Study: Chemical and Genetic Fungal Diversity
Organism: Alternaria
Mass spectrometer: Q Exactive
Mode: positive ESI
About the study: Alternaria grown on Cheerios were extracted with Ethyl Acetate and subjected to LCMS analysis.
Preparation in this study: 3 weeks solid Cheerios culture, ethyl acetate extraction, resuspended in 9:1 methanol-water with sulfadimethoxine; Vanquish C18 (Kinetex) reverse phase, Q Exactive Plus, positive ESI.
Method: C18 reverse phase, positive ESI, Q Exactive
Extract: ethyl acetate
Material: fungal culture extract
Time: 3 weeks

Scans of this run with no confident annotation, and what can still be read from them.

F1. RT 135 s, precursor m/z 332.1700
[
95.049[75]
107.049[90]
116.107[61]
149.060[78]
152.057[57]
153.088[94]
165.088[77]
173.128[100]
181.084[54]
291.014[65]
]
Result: Best ion formula, uncertain: C15H26NO7+. This scan alone may not settle the call.
Peak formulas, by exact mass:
m/z 95.049 C6H7O+
m/z 107.049 C7H7O+
m/z 116.107 C6H14NO+
m/z 149.060 C9H9O2+ (C6H17NO5 lost)

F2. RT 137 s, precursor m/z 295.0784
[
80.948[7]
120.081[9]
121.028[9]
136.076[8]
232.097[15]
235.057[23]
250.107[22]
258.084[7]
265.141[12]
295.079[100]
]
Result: Losses from the precursor: C2H4O2 to 235.057. By mass alone: 136.076 C8H10NO+, 120.081 C8H10N+. No formula scored well. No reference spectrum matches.

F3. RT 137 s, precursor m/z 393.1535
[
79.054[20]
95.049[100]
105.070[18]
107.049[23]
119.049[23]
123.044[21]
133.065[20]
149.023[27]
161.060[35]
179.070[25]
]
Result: Best ion formula, uncertain: C20H25O8+.
Structure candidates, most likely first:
Vermiculine, CC(=O)CC1CCC(=O)C=CC(=O)OC(CC(C)=O)CCC(=O)C=CC(=O)O1 as [M+H]+ (19%)
Diplopyrone, CC(O)C1C=CC2OC(=O)C=CC2O1 as [2M+H]+ (10%)
Diplobifuranylone D, CC(O)C1C=CC(C2C=CC(=O)O2)O1 as [2M+H]+ (3%)
something else (68%)
Peak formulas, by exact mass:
m/z 79.054 C6H7+
m/z 95.049 C6H7O+
m/z 105.070 C8H9+
m/z 107.049 C7H7O+
m/z 119.049 C8H7O+
m/z 123.044 C7H7O2+
m/z 133.065 C9H9O+
m/z 149.023 C8H5O3+
m/z 161.060 C10H9O2+
m/z 179.070 C10H11O3+

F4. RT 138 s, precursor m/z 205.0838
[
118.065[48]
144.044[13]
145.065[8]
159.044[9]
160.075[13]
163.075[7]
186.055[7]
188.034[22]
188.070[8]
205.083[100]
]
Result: Best ion formula, uncertain: C10H14NaO3+. This scan alone may not settle the call.

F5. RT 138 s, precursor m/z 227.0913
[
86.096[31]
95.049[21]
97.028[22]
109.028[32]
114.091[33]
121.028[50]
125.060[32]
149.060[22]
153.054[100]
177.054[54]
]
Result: Losses from the precursor: C5H8O4 to 95.049. By mass alone: 153.054 C8H9O3+, 125.060 C7H9O2+, 109.028 C6H5O2+, 97.028 C5H5O2+, 95.049 C6H7O+. No formula scored well. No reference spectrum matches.

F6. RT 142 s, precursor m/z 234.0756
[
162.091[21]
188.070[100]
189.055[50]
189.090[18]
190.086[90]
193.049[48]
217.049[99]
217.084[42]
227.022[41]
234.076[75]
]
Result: The ion is C12H12NO4+. This scan alone may not settle the call.
Peak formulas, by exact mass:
m/z 162.091 C10H12NO+ (C2O3 lost)
m/z 188.070 C11H10NO2+ (CH2O2 lost)
m/z 189.055 C11H9O3+ (CH3NO lost)
m/z 190.086 C11H12NO2+ (CO2 lost)
m/z 193.049 C10H9O4+ (C2H3N lost)
m/z 217.049 C12H9O4+ (NH3 lost)
m/z 234.076 C12H12NO4+ (precursor)

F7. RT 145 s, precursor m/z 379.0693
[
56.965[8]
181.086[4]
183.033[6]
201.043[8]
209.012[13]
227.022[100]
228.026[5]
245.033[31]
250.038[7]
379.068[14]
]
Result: Reads as metal adduct ion.

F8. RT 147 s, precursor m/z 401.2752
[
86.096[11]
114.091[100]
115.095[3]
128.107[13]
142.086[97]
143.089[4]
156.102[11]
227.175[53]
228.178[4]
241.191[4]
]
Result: Likely formula C19H36N4O5 ([M+H]+, ion C19H37N4O5+). Another ion of the same compound would help confirm this.
Peak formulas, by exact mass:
m/z 86.096 C5H12N+
m/z 114.091 C6H12NO+
m/z 128.107 C7H14NO+
m/z 142.086 C7H12NO2+
m/z 156.102 C8H14NO2+
m/z 227.175 C12H23N2O2+ (C7H14N2O3 lost)

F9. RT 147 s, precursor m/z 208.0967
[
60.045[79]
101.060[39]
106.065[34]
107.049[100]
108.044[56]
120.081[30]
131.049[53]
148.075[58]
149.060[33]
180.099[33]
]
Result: [M+H]+ of C11H13NO3; best candidate, uncertain: 3-acetamido-3-phenylpropanoic acid, CC(=O)NC(CC(=O)O)c1ccccc1. This scan alone may not settle the call.
Structure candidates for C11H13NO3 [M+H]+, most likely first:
3-acetamido-3-phenylpropanoic acid, CC(=O)NC(CC(=O)O)c1ccccc1 (65%)
something else (35%)
Peak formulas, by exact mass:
m/z 60.045 C2H6NO+ (C9H8O2 lost)
m/z 101.060 C5H9O2+ (C6H5NO lost)
m/z 106.065 C7H8N+ (C4H6O3 lost)
m/z 107.049 C7H7O+ (C4H7NO2 lost)
m/z 108.044 C6H6NO+ (C5H8O2 lost)
m/z 120.081 C8H10N+ (C3H4O3 lost)
m/z 131.049 C9H7O+ (C2H7NO2 lost)
m/z 148.075 C9H10NO+ (C2H4O2 lost)
m/z 149.060 C9H9O2+ (C2H5NO lost)

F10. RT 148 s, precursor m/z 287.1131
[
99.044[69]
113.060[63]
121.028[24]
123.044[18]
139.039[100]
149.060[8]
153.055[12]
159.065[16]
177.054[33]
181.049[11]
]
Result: Likely formula C13H18O7 ([M+H]+, ion C13H19O7+).
Peak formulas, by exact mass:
m/z 99.044 C5H7O2+ (C8H12O5 lost)
m/z 113.060 C6H9O2+ (C7H10O5 lost)
m/z 121.028 C7H5O2+ (C6H14O5 lost)
m/z 123.044 C7H7O2+ (C6H12O5 lost)
m/z 139.039 C7H7O3+ (C6H12O4 lost)
m/z 149.060 C9H9O2+ (C4H10O5 lost)
m/z 153.055 C8H9O3+ (C5H10O4 lost)
m/z 159.065 C7H11O4+ (C6H8O3 lost)
m/z 177.054 C10H9O3+ (C3H10O4 lost)
m/z 181.049 C9H9O4+ (C4H10O3 lost)

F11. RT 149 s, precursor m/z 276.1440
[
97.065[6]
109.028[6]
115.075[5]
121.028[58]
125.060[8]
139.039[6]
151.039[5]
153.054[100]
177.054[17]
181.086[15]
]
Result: Likely calcium adduct ion: CaC7H25N4O3Na+.

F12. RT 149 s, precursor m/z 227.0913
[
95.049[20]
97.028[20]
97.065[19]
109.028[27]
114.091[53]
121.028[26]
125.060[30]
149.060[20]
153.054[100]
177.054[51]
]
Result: Losses from the precursor: C5H8O4 to 95.049. By mass alone: 153.054 C8H9O3+, 125.060 C7H9O2+, 109.028 C6H5O2+, 97.065 C6H9O+, 97.028 C5H5O2+, 95.049 C6H7O+. No formula scored well. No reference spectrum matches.

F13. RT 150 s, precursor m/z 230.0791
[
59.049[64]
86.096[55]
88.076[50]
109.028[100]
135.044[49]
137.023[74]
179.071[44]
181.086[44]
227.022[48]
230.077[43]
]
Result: Likely formula C11H13NO3 ([M+Na]+, ion C11H13NNaO3+).
Peak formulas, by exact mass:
m/z 59.049 C3H7O+ (C8H6NNaO2 lost)
m/z 88.076 C4H10NO+ (C7H3NaO2 lost)
m/z 109.028 C6H5O2+ (C5H8NNaO lost)
m/z 135.044 C8H7O2+ (C3H6NNaO lost)
m/z 137.023 C7H5O3+ (C4H8NNa lost)
m/z 179.071 C10H11O3+ (CH2NNa lost)
m/z 181.086 C10H13O3+ (CNNa lost)
m/z 230.077 C11H13NNaO3+ (precursor)

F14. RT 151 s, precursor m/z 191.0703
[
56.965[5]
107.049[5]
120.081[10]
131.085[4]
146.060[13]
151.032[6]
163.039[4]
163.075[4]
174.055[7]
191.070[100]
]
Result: Losses from the precursor: CO to 163.075, C2H4 to 163.039. By mass alone: 131.085 C10H11+, 107.049 C7H7O+. No formula scored well. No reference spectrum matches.

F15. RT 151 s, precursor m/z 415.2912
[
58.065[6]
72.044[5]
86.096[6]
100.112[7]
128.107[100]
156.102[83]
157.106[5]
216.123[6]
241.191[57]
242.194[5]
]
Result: By mass alone: 156.102 C8H14NO2+, 128.107 C7H14NO+, 100.112 C6H14N+, 86.096 C5H12N+, 58.065 C3H8N+. Tentative formulas, best first: C20H39N4O5+ 0.37. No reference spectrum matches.

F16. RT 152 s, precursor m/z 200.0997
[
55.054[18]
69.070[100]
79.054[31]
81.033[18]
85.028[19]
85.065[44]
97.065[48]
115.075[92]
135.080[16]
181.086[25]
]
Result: Likely formula C10H14O4 ([M+H]+, ion C10H15O4+). The selected precursor is its M+1 isotope peak.

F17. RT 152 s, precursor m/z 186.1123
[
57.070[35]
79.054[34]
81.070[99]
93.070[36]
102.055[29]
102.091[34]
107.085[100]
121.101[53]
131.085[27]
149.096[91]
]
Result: Likely formula C9H15NO3 ([M+H]+, ion C9H16NO3+). This scan alone may not settle the call.
Structure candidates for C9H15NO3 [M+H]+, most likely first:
CC(=O)CC(=O)NC(=O)CC(C)C (in silico) (6%)
2-methyl-N-(3-oxobutanoyl)butanamide, CCC(C)C(=O)NC(=O)CC(C)=O (5%)
N-(3-oxobutanoyl)pentanamide, CCCCC(=O)NC(=O)CC(C)=O (4%)
something else (85%)
Peak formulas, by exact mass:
m/z 57.070 C4H9+ (C5H7NO3 lost)
m/z 79.054 C6H7+ (C3H9NO3 lost)
m/z 81.070 C6H9+ (C3H7NO3 lost)
m/z 93.070 C7H9+ (C2H7NO3 lost)
m/z 102.055 C4H8NO2+ (C5H8O lost)
m/z 102.091 C5H12NO+ (C4H4O2 lost)
m/z 107.085 C8H11+ (CH5NO3 lost)

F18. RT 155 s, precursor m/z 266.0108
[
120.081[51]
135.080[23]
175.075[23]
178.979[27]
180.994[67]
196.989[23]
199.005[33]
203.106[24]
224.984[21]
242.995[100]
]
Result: Likely iron adduct ion: FeC10H12NO4+.

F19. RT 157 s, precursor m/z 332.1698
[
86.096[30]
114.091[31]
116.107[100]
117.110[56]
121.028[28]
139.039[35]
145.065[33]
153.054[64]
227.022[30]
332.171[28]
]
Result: Best ion formula, uncertain: C15H26NO7+.
Peak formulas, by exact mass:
m/z 86.096 C5H12N+
m/z 114.091 C6H12NO+
m/z 116.107 C6H14NO+
m/z 121.028 C7H5O2+
m/z 139.039 C7H7O3+ (C8H19NO4 lost)
m/z 145.065 C10H9O+ (C5H17NO6 lost)
m/z 153.054 C8H9O3+ (C7H17NO4 lost)
m/z 332.171 C15H26NO7+ (precursor)

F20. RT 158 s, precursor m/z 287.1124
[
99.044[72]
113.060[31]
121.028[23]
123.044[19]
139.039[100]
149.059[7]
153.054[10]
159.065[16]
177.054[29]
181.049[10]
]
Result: Likely formula C13H18O7 ([M+H]+, ion C13H19O7+).
Peak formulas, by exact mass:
m/z 99.044 C5H7O2+ (C8H12O5 lost)
m/z 113.060 C6H9O2+ (C7H10O5 lost)
m/z 121.028 C7H5O2+ (C6H14O5 lost)
m/z 123.044 C7H7O2+ (C6H12O5 lost)
m/z 139.039 C7H7O3+ (C6H12O4 lost)
m/z 149.059 C9H9O2+ (C4H10O5 lost)
m/z 153.054 C8H9O3+ (C5H10O4 lost)
m/z 159.065 C7H11O4+ (C6H8O3 lost)
m/z 177.054 C10H9O3+ (C3H10O4 lost)
m/z 181.049 C9H9O4+ (C4H10O3 lost)

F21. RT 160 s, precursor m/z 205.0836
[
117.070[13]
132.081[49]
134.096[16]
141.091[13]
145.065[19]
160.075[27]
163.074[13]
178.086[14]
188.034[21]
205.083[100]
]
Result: Best ion formula, uncertain: C10H14NaO3+. This scan alone may not settle the call.

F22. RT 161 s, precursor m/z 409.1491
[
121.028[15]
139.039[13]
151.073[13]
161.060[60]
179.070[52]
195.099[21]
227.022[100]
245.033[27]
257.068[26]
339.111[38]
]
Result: Best ion formula, uncertain: C20H25O9+. The call may need more than this one scan. Much of the strong signal is not assigned to this ion.

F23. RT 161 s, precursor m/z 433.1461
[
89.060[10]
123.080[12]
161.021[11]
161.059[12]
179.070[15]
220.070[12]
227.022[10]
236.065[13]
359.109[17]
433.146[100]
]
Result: By mass alone: 123.080 C8H11O+, 89.060 C4H9O2+. No formula scored well. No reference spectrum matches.

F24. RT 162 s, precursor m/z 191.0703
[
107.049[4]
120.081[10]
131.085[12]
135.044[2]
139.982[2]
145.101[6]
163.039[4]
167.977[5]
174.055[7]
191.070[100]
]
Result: Losses from the precursor: C2H4 to 163.039. By mass alone: 131.085 C10H11+, 107.049 C7H7O+. No formula scored well. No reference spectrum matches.

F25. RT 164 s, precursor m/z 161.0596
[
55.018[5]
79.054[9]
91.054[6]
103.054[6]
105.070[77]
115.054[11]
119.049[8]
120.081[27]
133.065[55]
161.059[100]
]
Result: Losses from the precursor: CO to 133.065, C2H2O to 119.049, CH2O2 to 115.054. By mass alone: 115.054 C9H7+, 105.070 C8H9+, 103.054 C8H7+, 91.054 C7H7+, 79.054 C6H7+, 55.018 C3H3O+. No formula scored well. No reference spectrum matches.

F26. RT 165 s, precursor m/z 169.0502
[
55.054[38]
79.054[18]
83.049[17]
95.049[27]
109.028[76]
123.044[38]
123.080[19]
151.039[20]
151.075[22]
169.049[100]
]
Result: Likely formula C8H8O4 ([M+H]+, ion C8H9O4+).
Structure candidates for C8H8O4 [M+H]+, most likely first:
Norcantharidin, O=C1OC(=O)C2C3CCC(O3)C12 (9%)
5,7,9-trioxatricyclo[6.3.0.02,6]undec-10-en-4-one, O=C1CC2C(O1)OC1OC=CC12 (4%)
something else (87%)
Peak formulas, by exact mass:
m/z 55.054 C4H7+ (C4H2O4 lost)
m/z 79.054 C6H7+ (C2H2O4 lost)
m/z 83.049 C5H7O+ (C3H2O3 lost)
m/z 95.049 C6H7O+ (C2H2O3 lost)
m/z 109.028 C6H5O2+ (C2H4O2 lost)
m/z 123.044 C7H7O2+ (CH2O2 lost)
m/z 151.039 C8H7O3+ (H2O lost)
m/z 169.049 C8H9O4+ (precursor)

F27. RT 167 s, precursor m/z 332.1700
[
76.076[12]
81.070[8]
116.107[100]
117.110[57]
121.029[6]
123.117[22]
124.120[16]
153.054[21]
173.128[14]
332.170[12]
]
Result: Best ion formula, uncertain: C15H26NO7+. Another ion of the same compound would help confirm this.
Peak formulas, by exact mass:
m/z 76.076 C3H10NO+
m/z 81.070 C6H9+
m/z 116.107 C6H14NO+
m/z 121.029 C7H5O2+
m/z 123.117 C9H15+
m/z 153.054 C8H9O3+ (C7H17NO4 lost)
m/z 332.170 C15H26NO7+ (precursor)

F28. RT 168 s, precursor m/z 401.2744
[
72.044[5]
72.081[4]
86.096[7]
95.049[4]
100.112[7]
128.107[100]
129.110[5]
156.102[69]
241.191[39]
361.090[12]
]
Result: By mass alone: 156.102 C8H14NO2+, 128.107 C7H14NO+, 100.112 C6H14N+, 86.096 C5H12N+. No formula scored well. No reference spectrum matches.

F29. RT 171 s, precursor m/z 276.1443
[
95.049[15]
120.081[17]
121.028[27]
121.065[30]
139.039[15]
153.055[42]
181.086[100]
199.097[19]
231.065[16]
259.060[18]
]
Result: Best ion formula, uncertain: C12H22NO6+. This scan alone may not settle the call.
Peak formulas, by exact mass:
m/z 95.049 C6H7O+ (C6H15NO5 lost)
m/z 120.081 C8H10N+ (C4H12O6 lost)
m/z 121.028 C7H5O2+ (C5H17NO4 lost)
m/z 121.065 C8H9O+ (C4H13NO5 lost)
m/z 139.039 C7H7O3+ (C5H15NO3 lost)
m/z 181.086 C10H13O3+ (C2H9NO3 lost)
m/z 199.097 C10H15O4+ (C2H7NO2 lost)

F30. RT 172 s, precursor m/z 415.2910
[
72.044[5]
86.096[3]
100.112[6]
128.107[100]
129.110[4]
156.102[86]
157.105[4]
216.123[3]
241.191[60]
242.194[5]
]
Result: Tentative formulas, best first: C20H39N4O5+ 0.84. The first would be C20H38N4O5 as [M+H]+. Under C20H39N4O5+: fragment formulas: 241.191 C13H25N2O2+, 156.102 C8H14NO2+, 128.107 C7H14NO+, 100.112 C6H14N+, 72.044 C3H6NO+. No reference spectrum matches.

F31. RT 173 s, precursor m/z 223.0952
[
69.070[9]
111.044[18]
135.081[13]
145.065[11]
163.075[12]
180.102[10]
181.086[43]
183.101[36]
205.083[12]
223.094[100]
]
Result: Losses from the precursor: C2H2O to 181.086, C2H4O2 to 163.075. By mass alone: 135.081 C9H11O+, 111.044 C6H7O2+, 69.070 C5H9+. No formula scored well. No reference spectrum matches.

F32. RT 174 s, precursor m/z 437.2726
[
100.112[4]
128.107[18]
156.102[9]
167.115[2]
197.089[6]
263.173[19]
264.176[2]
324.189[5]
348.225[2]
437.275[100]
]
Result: Best ion formula, uncertain: C20H38N4NaO5+.
Peak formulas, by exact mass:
m/z 100.112 C6H14N+
m/z 128.107 C7H14NO+
m/z 156.102 C8H14NO2+
m/z 167.115 C7H16N2NaO+
m/z 197.089 C7H14N2NaO3+
m/z 263.173 C13H24N2NaO2+ (C7H14N2O3 lost)
m/z 324.189 C14H27N3NaO4+ (C6H11NO lost)
m/z 348.225 C17H31N3NaO3+ (C3H7NO2 lost)
m/z 437.275 C20H38N4NaO5+ (precursor)

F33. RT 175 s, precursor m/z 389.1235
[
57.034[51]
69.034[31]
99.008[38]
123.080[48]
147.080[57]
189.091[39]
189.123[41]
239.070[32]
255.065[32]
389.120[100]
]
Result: Tentative formulas, best first: C21H17N4O4+ 0.75. Under C21H17N4O4+: peaks explained: 255.065 C15H11O4+, 239.070 C15H11O3+, 147.080 C10H11O+, 99.008 C4H3O3+, 69.034 C4H5O+, 57.034 C3H5O+. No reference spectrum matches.

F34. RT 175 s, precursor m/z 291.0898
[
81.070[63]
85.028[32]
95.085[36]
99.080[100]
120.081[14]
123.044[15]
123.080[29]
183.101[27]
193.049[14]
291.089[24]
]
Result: Tentative formulas, best first: C12H19O6S+ 0.76. The first would be C12H18O6S as [M+H]+. Under C12H19O6S+: assigned ions: 193.049 C10H9O4+, 183.101 C10H15O3+, 123.080 C8H11O+, 123.044 C7H7O2+, 99.080 C6H11O+, 95.085 C7H11+, 85.028 C4H5O2+, 81.070 C6H9+. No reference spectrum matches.
